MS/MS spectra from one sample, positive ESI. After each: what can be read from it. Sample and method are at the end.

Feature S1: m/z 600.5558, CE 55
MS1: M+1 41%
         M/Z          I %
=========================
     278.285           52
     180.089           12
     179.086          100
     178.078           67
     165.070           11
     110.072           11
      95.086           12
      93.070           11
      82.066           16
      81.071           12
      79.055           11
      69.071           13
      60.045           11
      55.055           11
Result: Best ion formula, uncertain: C36H74NO5+. Observed at 12.0 min.

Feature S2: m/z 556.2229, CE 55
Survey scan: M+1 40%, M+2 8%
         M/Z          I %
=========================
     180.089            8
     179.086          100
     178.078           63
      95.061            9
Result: Tentative formulas, best first: C27H34N5O6S+ (score 0.17, explains 96%). By mass alone: 95.061 C5H7N2+. Observed at 12.0 min.

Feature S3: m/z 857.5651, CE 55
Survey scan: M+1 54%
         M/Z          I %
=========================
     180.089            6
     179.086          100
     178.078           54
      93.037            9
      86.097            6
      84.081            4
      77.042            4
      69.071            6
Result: By mass alone: 86.097 C5H12N+, 69.071 C5H9+. Observed at 12.0 min.

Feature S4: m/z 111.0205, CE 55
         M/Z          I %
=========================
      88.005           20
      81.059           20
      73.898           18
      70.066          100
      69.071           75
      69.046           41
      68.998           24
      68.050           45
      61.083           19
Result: Not annotated. The spectrum may be mixed. Observed at 12.0 min.

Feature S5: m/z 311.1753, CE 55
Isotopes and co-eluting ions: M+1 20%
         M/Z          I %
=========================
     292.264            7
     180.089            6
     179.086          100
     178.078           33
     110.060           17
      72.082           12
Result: Tentatively NCCCCNC(=O)OCC1c2ccccc2-c2ccccc21 or a related isomer (C19H22N2O2, [M+H]+). Likely class: Fluorenes. Observed at 12.0 min.
Chance of each structure for C19H22N2O2 [M+H]+: NCCCCNC(=O)OCC1c2ccccc2-c2ccccc21 (0.44) | something else (0.56)
Peaks: 179.086 C14H11+ | 178.078 C14H10+• | 110.060 C6H8NO+ | 72.082 C4H10N+

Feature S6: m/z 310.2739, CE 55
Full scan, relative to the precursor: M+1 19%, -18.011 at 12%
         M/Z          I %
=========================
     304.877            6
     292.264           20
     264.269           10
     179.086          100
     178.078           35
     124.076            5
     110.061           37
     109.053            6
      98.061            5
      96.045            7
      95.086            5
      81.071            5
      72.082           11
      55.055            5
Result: The ion is C19H36NO2+. Some main peaks are unassigned, so the spectrum may be mixed. Observed at 12.0 min.

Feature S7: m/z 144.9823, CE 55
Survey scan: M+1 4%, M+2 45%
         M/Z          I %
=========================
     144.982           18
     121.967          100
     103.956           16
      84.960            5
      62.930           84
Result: Reads as inorganic or metal-containing ion. Observed at 12.0 min.

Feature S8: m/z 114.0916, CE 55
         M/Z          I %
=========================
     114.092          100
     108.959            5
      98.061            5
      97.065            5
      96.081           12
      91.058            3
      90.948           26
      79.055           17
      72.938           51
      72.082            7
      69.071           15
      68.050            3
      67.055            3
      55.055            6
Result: Ion C6H12NO+, likely [M+H]+ of C6H11NO; structure open. Observed at 12.0 min.

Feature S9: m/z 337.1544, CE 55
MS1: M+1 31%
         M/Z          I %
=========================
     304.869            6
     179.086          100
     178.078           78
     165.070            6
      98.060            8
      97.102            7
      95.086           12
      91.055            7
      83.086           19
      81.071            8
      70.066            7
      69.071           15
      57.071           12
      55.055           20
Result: Best ion formula, uncertain: C20H21N2O3+. Observed at 12.0 min.
Peaks: 179.086 C14H11+ | 178.078 C14H10+• | 98.060 C5H8NO+ | 97.102 C7H13+ | 95.086 C7H11+ | 91.055 C7H7+ | 83.086 C6H11+ | 81.071 C6H9+ | 70.066 C4H8N+ | 69.071 C5H9+ | 57.071 C4H9+ | 55.055 C4H7+

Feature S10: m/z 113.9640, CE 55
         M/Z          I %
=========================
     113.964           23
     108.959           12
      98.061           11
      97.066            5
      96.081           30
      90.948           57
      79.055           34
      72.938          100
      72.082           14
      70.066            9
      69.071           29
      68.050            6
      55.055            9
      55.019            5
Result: Unassigned. The spectrum may be mixed. Observed at 12.0 min.

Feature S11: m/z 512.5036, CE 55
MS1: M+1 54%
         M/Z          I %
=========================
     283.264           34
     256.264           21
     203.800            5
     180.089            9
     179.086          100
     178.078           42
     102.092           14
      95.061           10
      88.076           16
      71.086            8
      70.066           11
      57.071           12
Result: Ion C32H66NO3+, likely [M+NH4]+ of C32H62O3; structure open. Observed at 12.0 min.

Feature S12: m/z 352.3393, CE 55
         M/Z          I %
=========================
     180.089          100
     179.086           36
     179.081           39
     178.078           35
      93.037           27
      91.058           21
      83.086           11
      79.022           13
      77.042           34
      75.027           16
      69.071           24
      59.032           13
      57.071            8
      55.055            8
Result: By mass alone: 83.086 C6H11+, 69.071 C5H9+. The spectrum may be mixed. Observed at 12.0 min.

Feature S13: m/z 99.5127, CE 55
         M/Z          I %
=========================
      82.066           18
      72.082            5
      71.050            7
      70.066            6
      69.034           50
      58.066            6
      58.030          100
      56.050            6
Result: Unknown. The spectrum may be mixed. Observed at 12.0 min.

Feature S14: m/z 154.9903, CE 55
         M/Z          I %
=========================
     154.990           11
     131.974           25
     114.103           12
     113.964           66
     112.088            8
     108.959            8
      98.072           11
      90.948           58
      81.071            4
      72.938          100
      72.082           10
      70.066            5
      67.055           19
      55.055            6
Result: Unknown. Observed at 12.0 min.

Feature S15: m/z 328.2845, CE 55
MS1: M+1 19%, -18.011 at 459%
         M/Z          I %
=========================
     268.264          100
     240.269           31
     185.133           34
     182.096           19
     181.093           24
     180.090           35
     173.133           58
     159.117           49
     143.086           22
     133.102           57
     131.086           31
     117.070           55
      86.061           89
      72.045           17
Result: Best ion formula, uncertain: C19H38NO3+. Observed at 12.0 min.
Peaks: 268.264 C17H34NO+ loss of C2H4O2 | 240.269 C16H34N+ loss of C3H4O3 | 173.133 C13H17+ | 159.117 C12H15+ | 143.086 C11H11+ | 133.102 C10H13+ | 131.086 C10H11+ | 117.070 C9H9+ | 86.061 C4H8NO+ | 72.045 C3H6NO+

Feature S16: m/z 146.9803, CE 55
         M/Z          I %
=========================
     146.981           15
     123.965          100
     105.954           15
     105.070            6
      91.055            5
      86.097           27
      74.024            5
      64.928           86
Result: Reads as inorganic or metal-containing ion. A better scan would help confirm this. Observed at 12.0 min.

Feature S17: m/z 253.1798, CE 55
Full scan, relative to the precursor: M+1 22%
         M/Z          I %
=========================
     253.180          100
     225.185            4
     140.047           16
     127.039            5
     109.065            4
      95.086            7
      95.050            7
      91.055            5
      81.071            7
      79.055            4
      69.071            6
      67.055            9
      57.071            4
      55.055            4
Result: Tentatively 4-methoxy-6-nonylpyran-2-one, CCCCCCCCCc1cc(OC)cc(=O)o1 or a related isomer (C15H24O3, [M+H]+). Observed at 12.0 min.
Chance of each structure for C15H24O3 [M+H]+: 4-methoxy-6-nonylpyran-2-one, CCCCCCCCCc1cc(OC)cc(=O)o1 (0.32) | 6-decan-2-yl-4-hydroxypyran-2-one, CCCCCCCCC(C)c1cc(O)cc(=O)o1 (0.05) | something else (0.63)
Peaks: 253.180 C15H25O3+ precursor | 225.185 C14H25O2+ loss of CO | 140.047 C7H8O3+• | 127.039 C6H7O3+ | 109.065 C7H9O+ | 95.086 C7H11+ | 95.050 C6H7O+ | 91.055 C7H7+ | 81.071 C6H9+ | 79.055 C6H7+ | 69.071 C5H9+ | 67.055 C5H7+ | 57.071 C4H9+ | 55.055 C4H7+

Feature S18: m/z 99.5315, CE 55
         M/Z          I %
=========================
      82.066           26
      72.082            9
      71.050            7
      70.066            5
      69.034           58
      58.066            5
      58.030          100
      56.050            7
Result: Unknown. The spectrum may be mixed. Observed at 12.0 min.

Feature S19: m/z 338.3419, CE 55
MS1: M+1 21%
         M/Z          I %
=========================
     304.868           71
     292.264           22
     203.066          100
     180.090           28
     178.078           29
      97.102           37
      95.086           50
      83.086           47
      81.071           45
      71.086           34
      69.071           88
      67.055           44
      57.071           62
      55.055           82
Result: Ion C22H44NO+, likely [M+H]+ of C22H43NO; structure open. Observed at 12.0 min.
Peaks: 97.102 C7H13+ | 95.086 C7H11+ | 83.086 C6H11+ | 81.071 C6H9+ | 71.086 C5H11+ | 69.071 C5H9+ | 67.055 C5H7+ | 57.071 C4H9+ | 55.055 C4H7+

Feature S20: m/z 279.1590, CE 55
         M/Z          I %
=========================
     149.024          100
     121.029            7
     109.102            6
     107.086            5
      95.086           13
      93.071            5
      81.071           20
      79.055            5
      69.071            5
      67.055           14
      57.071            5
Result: Ion C16H23O4+, likely [M+H]+ of C16H22O4; structure open. Likely class: Benzene and substituted derivatives. Observed at 12.0 min.
Chance of each structure for C16H22O4 [M+H]+: Dibutyl phthalate, CCCCOC(=O)c1ccccc1C(=O)OCCCC (0.30) | Diisobutyl phthalate, CC(C)COC(=O)c1ccccc1C(=O)OCC(C)C (0.08) | something else (0.62)
Peaks: 149.024 C8H5O3+ | 121.029 C7H5O2+ | 109.102 C8H13+ | 107.086 C8H11+ | 95.086 C7H11+ | 93.071 C7H9+ | 81.071 C6H9+ | 79.055 C6H7+ | 69.071 C5H9+ | 67.055 C5H7+ | 57.071 C4H9+

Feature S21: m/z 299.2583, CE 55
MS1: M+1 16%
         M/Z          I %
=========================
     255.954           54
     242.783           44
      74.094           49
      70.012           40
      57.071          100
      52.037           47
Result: Best ion formula, uncertain: C18H35O3+. Some main peaks are unassigned, so the spectrum may be mixed. Observed at 12.0 min.

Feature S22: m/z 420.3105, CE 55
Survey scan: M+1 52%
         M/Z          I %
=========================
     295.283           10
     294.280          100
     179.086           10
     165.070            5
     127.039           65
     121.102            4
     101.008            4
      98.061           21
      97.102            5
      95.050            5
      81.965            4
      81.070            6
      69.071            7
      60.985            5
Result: By mass alone: 127.039 C6H7O3+, 98.061 C5H8NO+, 95.050 C6H7O+, 81.070 C6H9+, 69.071 C5H9+. Observed at 12.1 min.

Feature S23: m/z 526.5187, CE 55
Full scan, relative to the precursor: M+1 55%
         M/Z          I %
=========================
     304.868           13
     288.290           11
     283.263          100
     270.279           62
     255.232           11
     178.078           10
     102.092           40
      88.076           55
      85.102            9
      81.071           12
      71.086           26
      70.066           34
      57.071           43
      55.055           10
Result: The ion is C33H68NO3+. Observed at 12.1 min.
Peaks: 85.102 C6H13+ | 81.071 C6H9+ | 71.086 C5H11+ | 57.071 C4H9+ | 55.055 C4H7+

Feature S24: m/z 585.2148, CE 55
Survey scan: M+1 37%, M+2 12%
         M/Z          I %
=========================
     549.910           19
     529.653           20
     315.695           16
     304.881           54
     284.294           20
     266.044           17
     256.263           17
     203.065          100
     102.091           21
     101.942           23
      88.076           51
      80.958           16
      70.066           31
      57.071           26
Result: Best ion formula, uncertain: C35H34KN2O4+. This ion alone may not settle the call. Some main peaks are unassigned, so the spectrum may be mixed. Observed at 12.1 min.

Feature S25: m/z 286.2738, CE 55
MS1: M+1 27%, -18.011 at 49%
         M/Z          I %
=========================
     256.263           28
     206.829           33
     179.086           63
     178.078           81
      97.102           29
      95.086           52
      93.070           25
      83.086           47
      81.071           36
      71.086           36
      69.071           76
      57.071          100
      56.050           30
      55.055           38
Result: Best ion formula, uncertain: C17H36NO2+. Observed at 12.1 min.
Peaks: 97.102 C7H13+ | 95.086 C7H11+ | 93.070 C7H9+ | 83.086 C6H11+ | 81.071 C6H9+ | 71.086 C5H11+ | 69.071 C5H9+ | 57.071 C4H9+ | 56.050 C3H6N+ | 55.055 C4H7+

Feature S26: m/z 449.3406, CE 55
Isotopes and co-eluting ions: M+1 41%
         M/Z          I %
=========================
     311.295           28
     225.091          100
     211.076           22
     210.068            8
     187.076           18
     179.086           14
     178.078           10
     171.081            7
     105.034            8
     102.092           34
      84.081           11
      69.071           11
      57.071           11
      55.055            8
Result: By mass alone: 102.092 C5H12NO+, 84.081 C5H10N+, 69.071 C5H9+. Observed at 12.1 min.

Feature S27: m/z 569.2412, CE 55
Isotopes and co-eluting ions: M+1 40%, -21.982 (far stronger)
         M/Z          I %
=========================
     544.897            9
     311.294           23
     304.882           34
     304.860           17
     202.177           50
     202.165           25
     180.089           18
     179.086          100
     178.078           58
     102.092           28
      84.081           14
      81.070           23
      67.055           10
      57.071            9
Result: Ion C35H34N2NaO4+, likely [M+Na]+ of C35H34N2O4; structure open. This ion alone may not settle the call. Observed at 12.1 min.
Peaks: 179.086 C14H11+ | 178.078 C14H10+• | 102.092 C5H12NO+ | 84.081 C5H10N+ | 81.070 C6H9+ | 67.055 C5H7+ | 57.071 C4H9+

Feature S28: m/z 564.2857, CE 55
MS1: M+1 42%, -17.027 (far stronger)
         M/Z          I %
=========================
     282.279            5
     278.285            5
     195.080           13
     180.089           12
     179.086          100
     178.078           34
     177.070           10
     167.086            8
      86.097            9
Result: Best ion formula, uncertain: C35H38N3O4+. This ion alone may not settle the call. Observed at 12.1 min.
Peaks: 179.086 C14H11+ | 178.078 C14H10+• | 177.070 C14H9+ | 167.086 C13H11+ | 86.097 C5H12N+

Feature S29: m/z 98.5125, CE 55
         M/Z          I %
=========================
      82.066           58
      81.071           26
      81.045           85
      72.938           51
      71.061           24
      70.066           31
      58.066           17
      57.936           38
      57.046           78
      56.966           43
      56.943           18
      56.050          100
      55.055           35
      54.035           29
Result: No annotation. Observed at 12.1 min.

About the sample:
Organism: Bacteroides fragilis
Acquired on: Thermo Q-Exactive HF
Treatment: 13C-labelled inulin tracer
Time: 24 h
Material: microbial cells
Method: Fmoc-derivatization-LC-HRMS
Strain: ATCC 25285
This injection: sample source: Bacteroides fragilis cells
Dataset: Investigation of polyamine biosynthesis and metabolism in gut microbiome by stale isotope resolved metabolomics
